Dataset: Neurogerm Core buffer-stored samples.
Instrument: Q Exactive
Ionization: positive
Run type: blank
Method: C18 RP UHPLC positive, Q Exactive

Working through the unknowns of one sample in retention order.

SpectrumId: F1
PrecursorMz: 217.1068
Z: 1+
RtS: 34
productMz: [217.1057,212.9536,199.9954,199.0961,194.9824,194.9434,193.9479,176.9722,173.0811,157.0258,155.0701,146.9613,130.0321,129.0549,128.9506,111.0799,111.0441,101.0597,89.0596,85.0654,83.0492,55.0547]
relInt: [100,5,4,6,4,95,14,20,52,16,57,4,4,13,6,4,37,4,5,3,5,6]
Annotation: Tentative composition C10H17O5+. A better scan would help confirm this.
Assigned peaks: 55.0547 = C4H7+ (loss of C6H10O5); 83.0492 = C5H7O+ (loss of C5H10O4); 89.0596 = C4H9O2+ (loss of C6H8O3); 101.0597 = C5H9O2+ (loss of C5H8O3); 111.0441 = C6H7O2+ (loss of C4H10O3); 111.0799 = C7H11O+ (loss of C3H6O4); 129.0549 = C6H9O3+ (loss of C4H8O2); 155.0701 = C8H11O3+ (loss of C2H6O2); 173.0811 = C8H13O4+ (loss of C2H4O); 199.0961 = C10H15O4+ (loss of H2O); 217.1057 = C10H17O5+ precursor

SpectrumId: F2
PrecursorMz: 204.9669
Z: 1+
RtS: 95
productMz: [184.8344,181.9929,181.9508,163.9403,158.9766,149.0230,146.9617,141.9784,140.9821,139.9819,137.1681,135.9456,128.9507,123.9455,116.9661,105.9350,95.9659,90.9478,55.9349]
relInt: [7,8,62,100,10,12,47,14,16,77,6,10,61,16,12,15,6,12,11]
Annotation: Reads as inorganic or metal-containing ion.

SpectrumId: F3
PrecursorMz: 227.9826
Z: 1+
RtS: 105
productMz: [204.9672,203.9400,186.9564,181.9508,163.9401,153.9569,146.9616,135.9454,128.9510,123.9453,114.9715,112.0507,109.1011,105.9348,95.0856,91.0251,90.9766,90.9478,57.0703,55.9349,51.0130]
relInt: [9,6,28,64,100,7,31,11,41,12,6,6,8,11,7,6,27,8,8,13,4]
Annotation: Reads as inorganic or metal-containing ion.

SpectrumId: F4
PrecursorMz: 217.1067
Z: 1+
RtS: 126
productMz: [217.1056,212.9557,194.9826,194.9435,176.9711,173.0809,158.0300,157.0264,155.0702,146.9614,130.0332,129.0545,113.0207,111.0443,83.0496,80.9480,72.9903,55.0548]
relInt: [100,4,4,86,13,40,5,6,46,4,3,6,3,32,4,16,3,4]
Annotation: The ion is C10H17O5+. A better scan would help confirm this.
Assigned peaks: 55.0548 = C4H7+ (loss of C6H10O5); 83.0496 = C5H7O+ (loss of C5H10O4); 111.0443 = C6H7O2+ (loss of C4H10O3); 129.0545 = C6H9O3+ (loss of C4H8O2); 155.0702 = C8H11O3+ (loss of C2H6O2); 173.0809 = C8H13O4+ (loss of C2H4O); 217.1056 = C10H17O5+ precursor

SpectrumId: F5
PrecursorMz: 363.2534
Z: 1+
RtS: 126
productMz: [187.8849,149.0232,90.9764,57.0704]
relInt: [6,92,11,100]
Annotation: Ion C22H35O4+, likely [M+H]+ of C22H34O4; structure open. Likely class: Benzene and substituted derivatives.
Possible structures for C22H34O4 [M+H]+ (probability): 0.23 Diisoheptyl phthalate, CC(C)CCCCOC(=O)c1ccccc1C(=O)OCCCCC(C)C; 0.18 Diheptyl phthalate, CCCCCCCOC(=O)c1ccccc1C(=O)OCCCCCCC; 0.59 none of these
Assigned peaks: 57.0704 = C4H9+; 149.0232 = C8H5O3+

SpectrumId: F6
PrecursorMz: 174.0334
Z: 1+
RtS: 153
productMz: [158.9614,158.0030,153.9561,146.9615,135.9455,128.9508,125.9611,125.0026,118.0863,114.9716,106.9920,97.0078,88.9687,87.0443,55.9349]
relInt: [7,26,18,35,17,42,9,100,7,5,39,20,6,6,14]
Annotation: No annotation.

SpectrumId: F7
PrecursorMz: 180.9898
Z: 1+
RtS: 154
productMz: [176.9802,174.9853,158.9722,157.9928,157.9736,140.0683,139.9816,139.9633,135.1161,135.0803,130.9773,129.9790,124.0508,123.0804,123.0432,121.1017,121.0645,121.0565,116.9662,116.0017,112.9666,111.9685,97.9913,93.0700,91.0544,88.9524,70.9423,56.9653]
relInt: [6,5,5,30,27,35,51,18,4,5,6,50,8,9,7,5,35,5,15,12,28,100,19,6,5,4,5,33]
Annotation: Reads as inorganic or metal-containing ion. A better scan would help confirm this.

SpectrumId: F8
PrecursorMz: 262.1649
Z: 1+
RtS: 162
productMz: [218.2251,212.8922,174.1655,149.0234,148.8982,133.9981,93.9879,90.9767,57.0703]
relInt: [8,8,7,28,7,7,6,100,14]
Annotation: The ion is C12H24NO5+. A better scan would help confirm this. Some main peaks are unassigned, so the spectrum may be mixed.

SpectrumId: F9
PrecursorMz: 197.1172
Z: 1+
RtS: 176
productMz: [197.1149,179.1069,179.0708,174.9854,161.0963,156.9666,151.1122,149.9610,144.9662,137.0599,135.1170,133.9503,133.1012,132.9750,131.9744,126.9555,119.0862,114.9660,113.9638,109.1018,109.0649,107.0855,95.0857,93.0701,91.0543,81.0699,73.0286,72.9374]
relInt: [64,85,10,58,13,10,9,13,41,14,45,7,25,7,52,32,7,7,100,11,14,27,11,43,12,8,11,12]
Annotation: Mass differences fit H2O to 179.1069, 2 H2O to 161.0963, CH2O2 + H2O to 133.1012.

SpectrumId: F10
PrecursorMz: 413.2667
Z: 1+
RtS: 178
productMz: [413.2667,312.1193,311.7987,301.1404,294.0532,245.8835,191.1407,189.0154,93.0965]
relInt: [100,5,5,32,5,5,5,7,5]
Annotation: [M+Na]+ of C24H38O4; a weak lead is Dioctyl Phthalate, CCCCCCCCOC(=O)c1ccccc1C(=O)OCCCCCCCC or something close to it. Likely class: Benzene and substituted derivatives.
Possible structures for C24H38O4 [M+Na]+ (probability): 0.61 Dioctyl Phthalate, CCCCCCCCOC(=O)c1ccccc1C(=O)OCCCCCCCC; 0.10 Diisooctyl phthalate, CC(C)CCCCCOC(=O)c1ccccc1C(=O)OCCCCCC(C)C; 0.03 CCCCCCC(C)OC(=O)c1ccccc1C(=O)OC(C)CCCCCC; 0.26 none of these
Assigned peaks: 189.0154 = C8H6NaO4+; 191.1407 = C11H20NaO+; 301.1404 = C16H22NaO4+ (loss of C8H16); 413.2667 = C24H38NaO4+ precursor

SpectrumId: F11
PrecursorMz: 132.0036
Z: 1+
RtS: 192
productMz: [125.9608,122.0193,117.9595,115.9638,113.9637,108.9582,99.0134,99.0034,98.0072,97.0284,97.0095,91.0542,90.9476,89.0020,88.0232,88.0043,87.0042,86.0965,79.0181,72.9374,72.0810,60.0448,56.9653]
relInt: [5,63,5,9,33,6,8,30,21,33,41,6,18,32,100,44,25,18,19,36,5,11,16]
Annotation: No annotation.

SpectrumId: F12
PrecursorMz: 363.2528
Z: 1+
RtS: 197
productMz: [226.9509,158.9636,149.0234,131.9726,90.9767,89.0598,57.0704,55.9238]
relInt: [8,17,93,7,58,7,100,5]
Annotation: [M+H]+ of C22H34O4; a weak lead is Diheptyl phthalate, CCCCCCCOC(=O)c1ccccc1C(=O)OCCCCCCC or something close to it. Likely class: Benzene and substituted derivatives.
Possible structures for C22H34O4 [M+H]+ (probability): 0.30 Diisoheptyl phthalate, CC(C)CCCCOC(=O)c1ccccc1C(=O)OCCCCC(C)C; 0.13 Diheptyl phthalate, CCCCCCCOC(=O)c1ccccc1C(=O)OCCCCCCC; 0.08 bis(4,4-dimethylpentyl) benzene-1,2-dicarboxylate, CC(C)(C)CCCOC(=O)c1ccccc1C(=O)OCCCC(C)(C)C; 0.05 bis(2-ethylpentyl) benzene-1,2-dicarboxylate, CCCC(CC)COC(=O)c1ccccc1C(=O)OCC(CC)CCC; 0.05 bis(4-methylhexyl) benzene-1,2-dicarboxylate, CCC(C)CCCOC(=O)c1ccccc1C(=O)OCCCC(C)CC; 0.39 none of these
Assigned peaks: 57.0704 = C4H9+; 149.0234 = C8H5O3+

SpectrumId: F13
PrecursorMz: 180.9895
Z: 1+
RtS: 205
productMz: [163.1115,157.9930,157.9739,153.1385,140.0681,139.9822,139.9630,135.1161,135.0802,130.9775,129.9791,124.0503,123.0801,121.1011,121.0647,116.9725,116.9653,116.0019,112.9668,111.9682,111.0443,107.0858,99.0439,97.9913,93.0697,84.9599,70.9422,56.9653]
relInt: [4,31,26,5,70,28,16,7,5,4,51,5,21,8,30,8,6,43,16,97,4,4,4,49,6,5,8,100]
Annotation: No annotation.

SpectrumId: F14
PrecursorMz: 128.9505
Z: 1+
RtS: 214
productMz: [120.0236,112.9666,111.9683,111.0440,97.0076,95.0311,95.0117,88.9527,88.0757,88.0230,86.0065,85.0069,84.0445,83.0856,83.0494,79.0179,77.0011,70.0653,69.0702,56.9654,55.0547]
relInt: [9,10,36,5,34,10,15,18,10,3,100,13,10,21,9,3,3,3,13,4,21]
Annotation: Unknown.

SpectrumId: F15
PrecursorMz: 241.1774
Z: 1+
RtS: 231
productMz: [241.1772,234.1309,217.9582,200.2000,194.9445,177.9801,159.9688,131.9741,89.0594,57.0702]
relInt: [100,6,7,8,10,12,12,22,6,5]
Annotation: Not annotated.
